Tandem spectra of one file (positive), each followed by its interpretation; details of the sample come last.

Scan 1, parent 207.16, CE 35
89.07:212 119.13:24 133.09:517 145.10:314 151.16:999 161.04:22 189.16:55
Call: Likely formula C10H22O4 ([M+H]+, ion C10H23O4+). RT 1546 s.

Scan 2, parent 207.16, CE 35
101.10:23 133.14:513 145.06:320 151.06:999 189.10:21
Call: Ion formula probably C10H23O4+. A better scan would help confirm this. RT 1549 s.

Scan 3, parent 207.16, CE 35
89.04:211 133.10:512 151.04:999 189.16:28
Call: Ion formula probably C10H23O4+. A better scan would help confirm this. RT 1551 s.

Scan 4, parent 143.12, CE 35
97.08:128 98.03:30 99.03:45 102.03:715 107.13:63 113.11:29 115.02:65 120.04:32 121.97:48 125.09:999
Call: Ion formula probably C7H15N2O+. A better scan would help confirm this. The spectrum may be mixed. RT 1553 s.

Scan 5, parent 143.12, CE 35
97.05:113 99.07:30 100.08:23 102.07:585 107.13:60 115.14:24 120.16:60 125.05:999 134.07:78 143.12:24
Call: Ion formula probably C7H15N2O+. A better scan would help confirm this. RT 1554 s.

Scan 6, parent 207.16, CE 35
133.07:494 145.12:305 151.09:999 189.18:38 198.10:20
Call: Ion formula probably C10H23O4+. A better scan would help confirm this. RT 1556 s.

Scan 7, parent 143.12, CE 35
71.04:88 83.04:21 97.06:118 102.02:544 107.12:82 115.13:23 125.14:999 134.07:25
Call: Ion formula probably C7H15N2O+. A better scan would help confirm this. RT 1557 s.

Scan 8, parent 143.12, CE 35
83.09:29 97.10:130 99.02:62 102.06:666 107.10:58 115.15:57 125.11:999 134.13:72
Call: Ion formula probably C7H15N2O+. A better scan would help confirm this. The spectrum may be mixed. RT 1559 s.

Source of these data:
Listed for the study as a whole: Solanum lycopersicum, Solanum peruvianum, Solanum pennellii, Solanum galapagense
Mass spectrometer: LTQ-FT (Thermo Fisher Scientific)
Sample: tissue: fruit; organism: Solanum lycopersicum; cultivar: Furikoma
Study: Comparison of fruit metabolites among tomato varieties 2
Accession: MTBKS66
